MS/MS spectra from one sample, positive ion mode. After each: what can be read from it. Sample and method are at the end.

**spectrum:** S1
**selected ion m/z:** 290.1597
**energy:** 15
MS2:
"101.0608","671" C5H9O2+
"118.0876","392" C5H12NO2+
"129.0556","747" C6H9O3+
"129.1034","248"
"144.1027","248" C7H14NO2+
"152.0151","169"
"162.0018","213"
"205.0043","265"
"226.1193","165"
"290.1594","1000" C13H24NO6+ precursor
ID: Best ion formula, uncertain: C13H24NO6+. A better scan would help confirm this. Retention time: 103 s.

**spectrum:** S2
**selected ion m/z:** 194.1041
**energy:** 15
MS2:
"122.0609","100"
"123.0424","107"
"124.0515","693" C5H6N3O+ (loss of C3H6N2)
"125.0508","119"
"149.0462","866" C6H5N4O+ (loss of C2H7N)
"150.0377","117"
"150.0511","170"
"167.0939","197" C7H11N4O+ (loss of HCN)
"179.0801","109"
"194.1045","1000" C8H12N5O+ precursor
ID: C8H12N5O+; most likely C8H11N5O as [M+H]+. No structure assigned. Retention time: 106 s.
Ranked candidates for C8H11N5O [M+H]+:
CN(C)c1nc(O)c2c(ncn2C)n1 0.37
2-methoxy-N,3-dimethyl-7H-purin-6-imine, CN=c1nc(OC)n(C)c2nc[nH]c12 0.19
2-(dimethylamino)-9-methyl-1H-purin-6-one, CN(C)c1nc2c(ncn2C)c(=O)[nH]1 0.04
not listed 0.40

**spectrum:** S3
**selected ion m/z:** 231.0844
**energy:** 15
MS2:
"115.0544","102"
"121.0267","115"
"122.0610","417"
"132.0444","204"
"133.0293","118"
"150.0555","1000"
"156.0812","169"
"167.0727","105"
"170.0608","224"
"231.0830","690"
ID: Fragments with one fitting formula: 156.0812 C11H10N+, 122.0610 C7H8NO+, 115.0544 C9H7+. Retention time: 108 s.

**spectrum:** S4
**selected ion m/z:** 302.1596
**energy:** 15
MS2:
"113.0602","741" C6H9O2+
"123.0439","186" C7H7O2+
"127.0399","637" C6H7O3+
"141.0583","101"
"144.1011","390" C7H14NO2+
"149.0728","130"
"171.0918","124"
"197.0802","255" C10H13O4+
"225.0754","211" C11H13O5+ (loss of C3H11NO)
"302.1593","1000" C14H24NO6+ precursor
ID: Best ion formula, uncertain: C14H24NO6+. A better scan would help confirm this. Retention time: 109 s.

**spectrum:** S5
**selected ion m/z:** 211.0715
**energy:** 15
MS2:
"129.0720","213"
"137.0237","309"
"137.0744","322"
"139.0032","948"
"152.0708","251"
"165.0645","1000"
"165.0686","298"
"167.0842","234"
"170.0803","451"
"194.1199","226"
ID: Best ion formula, uncertain: C9H11N2O4+. Some main peaks are unassigned, so the spectrum may be mixed. Retention time: 109 s.

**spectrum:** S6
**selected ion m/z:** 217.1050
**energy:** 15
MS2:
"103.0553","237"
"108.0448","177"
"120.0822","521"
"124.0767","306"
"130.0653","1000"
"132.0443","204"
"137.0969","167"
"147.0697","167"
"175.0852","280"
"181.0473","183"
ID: Fragments with one fitting formula: 124.0767 C7H10NO+, 103.0553 C8H7+. Retention time: 110 s.

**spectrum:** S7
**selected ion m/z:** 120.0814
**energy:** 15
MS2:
"102.0400","35"
"103.0552","1000" C8H7+ (loss of NH3)
"104.0525","53"
"104.0564","149"
"106.0675","62"
"106.1031","73"
"111.9689","31"
"114.9307","45"
"118.0646","89"
"120.0807","423" C8H10N+ precursor
ID: Best ion formula, uncertain: C8H10N+. A better scan would help confirm this. Retention time: 111 s.

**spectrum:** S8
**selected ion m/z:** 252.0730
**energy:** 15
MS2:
"120.0824","398"
"135.0678","156"
"136.0639","260"
"137.0470","197"
"148.0631","318"
"148.1129","390"
"160.0604","140"
"162.0786","1000" C7H8N5+ (loss of C2H2O4)
"163.0793","183"
"176.0938","417"
ID: Best ion formula, uncertain: C9H10N5O4+. Retention time: 112 s.
Ranked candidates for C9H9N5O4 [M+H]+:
2-(9H-purin-6-ylamino)butanedioic acid, O=C(O)CC(Nc1ncnc2[nH]cnc12)C(=O)O 0.37
not listed 0.63

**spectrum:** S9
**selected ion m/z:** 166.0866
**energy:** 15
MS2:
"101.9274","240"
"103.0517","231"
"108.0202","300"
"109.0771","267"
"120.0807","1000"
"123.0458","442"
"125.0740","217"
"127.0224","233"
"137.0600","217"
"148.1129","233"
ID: C9H12NO2+; most likely C9H11NO2 as [M+H]+. No structure assigned. Some main peaks are unassigned, so the spectrum may be mixed. Retention time: 113 s.

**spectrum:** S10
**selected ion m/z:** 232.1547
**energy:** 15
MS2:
"129.0799","123"
"135.0307","44"
"144.1024","1000" C7H14NO2+ (loss of C4H8O2)
"145.1029","60"
"145.1077","37"
"148.0246","32"
"170.0983","45"
"173.0808","144" C8H13O4+ (loss of C3H9N)
"174.0846","49"
"232.1545","576" C11H22NO4+ precursor
ID: Best ion formula, uncertain: C11H22NO4+. Retention time: 116 s.

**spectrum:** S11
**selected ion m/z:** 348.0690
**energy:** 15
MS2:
"104.0504","153" C7H6N+
"130.0647","100" C9H8N+
"132.0455","215" C8H6NO+
"133.0491","47"
"133.1005","37"
"156.0831","39"
"172.0376","1000" C8H7NNaO2+
"173.0346","48"
"173.0405","170"
"348.0694","298" C14H15NNaO8+ precursor
ID: C14H15NNaO8+; most likely C14H15NO8 as [M+Na]+. No structure assigned. A better scan would help confirm this. Retention time: 117 s.

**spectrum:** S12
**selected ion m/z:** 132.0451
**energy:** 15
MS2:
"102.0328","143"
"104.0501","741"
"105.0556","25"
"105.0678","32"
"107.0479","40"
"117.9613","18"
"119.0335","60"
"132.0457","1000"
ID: Mass differences fit CO to 104.0501. Ranked ion formulas (unconfirmed): C8H6NO+ (score 0.68, explains 58%). Assuming C8H6NO+: assigned ions: 104.0501 C7H6N+, 102.0328 C7H4N+. Retention time: 118 s.

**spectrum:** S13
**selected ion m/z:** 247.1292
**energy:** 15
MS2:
"109.0647","703" C7H9O+
"113.1093","259"
"129.0463","220"
"132.1009","311" C6H14NO2+
"136.0645","228"
"137.0602","271" C8H9O2+
"138.0920","288" C8H12NO+
"155.1168","437" C8H15N2O+ (loss of C2H4O4)
"184.0947","461"
"201.1229","1000" C9H17N2O3+ (loss of CH2O2)
ID: Best ion formula, uncertain: C10H19N2O5+. A better scan would help confirm this. Retention time: 118 s.

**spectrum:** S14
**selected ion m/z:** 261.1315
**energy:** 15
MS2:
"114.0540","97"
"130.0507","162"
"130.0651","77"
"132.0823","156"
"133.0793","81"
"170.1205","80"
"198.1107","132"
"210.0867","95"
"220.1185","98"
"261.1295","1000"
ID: Unknown. Retention time: 120 s.

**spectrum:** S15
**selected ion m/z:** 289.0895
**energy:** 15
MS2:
"109.0767","25"
"121.0664","12"
"125.0235","9"
"129.0572","8"
"136.0765","13"
"149.0956","11"
"170.0940","9"
"231.0840","375" C8H16NaO6+ (loss of C2H2O2)
"232.0870","37"
"289.0895","1000" C10H18NaO8+ precursor
ID: Best ion formula, uncertain: C10H18NaO8+. A better scan would help confirm this. Retention time: 121 s.

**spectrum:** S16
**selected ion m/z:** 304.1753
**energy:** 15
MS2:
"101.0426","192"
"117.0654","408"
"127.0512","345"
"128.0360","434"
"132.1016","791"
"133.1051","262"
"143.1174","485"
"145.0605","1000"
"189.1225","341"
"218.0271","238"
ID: Ion formula C14H26NO6+; adduct and structure open. A better scan would help confirm this. Some main peaks are unassigned, so the spectrum may be mixed. Retention time: 121 s.

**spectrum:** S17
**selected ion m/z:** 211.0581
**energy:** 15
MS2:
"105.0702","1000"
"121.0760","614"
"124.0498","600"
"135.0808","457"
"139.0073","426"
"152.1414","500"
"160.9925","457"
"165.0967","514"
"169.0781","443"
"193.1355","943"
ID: Unassigned. Retention time: 126 s.

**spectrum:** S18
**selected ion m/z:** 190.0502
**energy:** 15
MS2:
"116.0502","572" C8H6N+ (loss of C2H2O3)
"117.0528","105"
"120.0452","29"
"132.0827","34"
"133.0288","60" C8H5O2+ (loss of C2H3NO)
"144.0447","1000" C9H6NO+ (loss of CH2O2)
"145.0474","87"
"162.0573","322"
"163.0605","51"
"178.0271","31"
ID: Likely Kynurenic acid, O=C(O)c1cc(=O)c2ccccc2[nH]1 (C10H7NO3, [M+H]+). A better scan would help confirm this. Retention time: 126 s.
Ranked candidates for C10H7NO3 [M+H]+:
Kynurenic acid, O=C(O)c1cc(=O)c2ccccc2[nH]1 0.83
not listed 0.17

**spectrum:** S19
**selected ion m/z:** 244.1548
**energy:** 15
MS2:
"115.0541","307" C9H7+
"117.0587","96"
"118.0661","1000" C8H8N+
"142.0672","227"
"143.0715","148" C7H11O3+
"144.0810","285" C10H10N+
"146.0603","587" C9H8NO+ (loss of C3H14O3)
"147.0655","90"
"170.0625","166"
"188.0697","120"
ID: Best ion formula, uncertain: C12H22NO4+. A better scan would help confirm this. Retention time: 129 s.

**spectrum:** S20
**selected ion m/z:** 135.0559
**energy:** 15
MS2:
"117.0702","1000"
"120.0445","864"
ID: Best ion formula, uncertain: C7H7N2O+. A better scan would help confirm this. Some main peaks are unassigned, so the spectrum may be mixed. Retention time: 129 s.

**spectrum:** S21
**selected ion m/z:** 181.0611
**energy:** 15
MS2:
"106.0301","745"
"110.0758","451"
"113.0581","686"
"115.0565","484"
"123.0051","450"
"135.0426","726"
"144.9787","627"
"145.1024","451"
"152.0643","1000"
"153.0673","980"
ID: Best ion formula, uncertain: C8H9N2O3+. A better scan would help confirm this. Some main peaks are unassigned, so the spectrum may be mixed. Retention time: 130 s.

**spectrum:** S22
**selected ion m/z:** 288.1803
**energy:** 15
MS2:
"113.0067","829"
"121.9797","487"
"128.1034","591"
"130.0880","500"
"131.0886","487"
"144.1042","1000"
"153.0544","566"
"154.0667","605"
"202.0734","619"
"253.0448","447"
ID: Not annotated. Retention time: 130 s.

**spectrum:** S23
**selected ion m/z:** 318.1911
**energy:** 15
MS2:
"117.0693","250" C9H9+
"118.0660","304" C8H8N+
"120.0818","697" C8H10N+
"139.0740","233"
"146.0596","511" C9H8NO+
"157.0843","225"
"188.0708","267"
"261.1309","1000"
"262.1302","276" C11H20NO6+ (loss of C4H8)
"318.1927","361" C15H28NO6+ precursor
ID: Ion formula C15H28NO6+; adduct and structure open. A better scan would help confirm this. Retention time: 133 s.

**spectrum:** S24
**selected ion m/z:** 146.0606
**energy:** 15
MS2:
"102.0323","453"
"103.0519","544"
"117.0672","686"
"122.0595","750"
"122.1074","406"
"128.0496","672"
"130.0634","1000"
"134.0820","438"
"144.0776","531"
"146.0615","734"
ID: Best ion formula, uncertain: C9H8NO+. A better scan would help confirm this. Some main peaks are unassigned, so the spectrum may be mixed. Retention time: 135 s.

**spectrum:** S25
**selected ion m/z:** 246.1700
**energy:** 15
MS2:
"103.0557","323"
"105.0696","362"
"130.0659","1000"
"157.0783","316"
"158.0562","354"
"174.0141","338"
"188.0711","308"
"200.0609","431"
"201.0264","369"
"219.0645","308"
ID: Best ion formula, uncertain: C12H24NO4+. A better scan would help confirm this. Some main peaks are unassigned, so the spectrum may be mixed. Retention time: 135 s.

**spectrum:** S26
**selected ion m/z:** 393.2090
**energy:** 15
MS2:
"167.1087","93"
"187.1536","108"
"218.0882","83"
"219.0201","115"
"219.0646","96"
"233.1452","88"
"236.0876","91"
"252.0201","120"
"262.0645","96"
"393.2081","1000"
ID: Best ion formula, uncertain: C16H34NaO9+. Another ion of the same compound would help confirm this. Retention time: 138 s.

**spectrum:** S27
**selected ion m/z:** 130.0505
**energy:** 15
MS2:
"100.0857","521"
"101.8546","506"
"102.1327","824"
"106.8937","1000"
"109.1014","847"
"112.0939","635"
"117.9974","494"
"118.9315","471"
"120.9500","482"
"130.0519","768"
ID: Best ion formula, uncertain: C5H8NO3+. Possibly formed in the source. Some main peaks are unassigned, so the spectrum may be mixed. Retention time: 140 s.

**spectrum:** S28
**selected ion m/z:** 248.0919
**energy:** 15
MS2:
"102.0559","264" C4H8NO2+
"117.0347","593" C8H5O+
"130.0505","888" C5H8NO3+
"136.0751","1000" C8H10NO+
"137.0799","287"
"145.0309","349"
"146.0968","243" C10H12N+
"149.1102","301"
"165.0706","240"
"177.0583","250"
ID: Best ion formula, uncertain: C13H14NO4+. A better scan would help confirm this. Retention time: 142 s.
Ranked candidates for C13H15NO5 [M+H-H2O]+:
N-Phenylacetylglutamic acid, O=C(O)CCC(NC(=O)Cc1ccccc1)C(=O)O 0.29
not listed 0.71

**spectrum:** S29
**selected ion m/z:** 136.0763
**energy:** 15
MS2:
"105.0332","757" C7H5O+ (loss of CH5N)
"123.0677","518"
"133.3784","1000"
ID: Ion formula C8H10NO+; adduct and structure open. A better scan would help confirm this. Retention time: 142 s.

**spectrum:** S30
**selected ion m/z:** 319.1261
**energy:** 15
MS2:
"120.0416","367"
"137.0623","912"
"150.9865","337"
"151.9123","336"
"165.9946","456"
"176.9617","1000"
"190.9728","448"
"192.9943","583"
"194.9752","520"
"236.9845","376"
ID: Ion formula C14H20N2NaO5+; adduct and structure open. A better scan would help confirm this. Some main peaks are unassigned, so the spectrum may be mixed. Retention time: 147 s.

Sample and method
Mass spectrometer: Waters SYNAPT G2-S
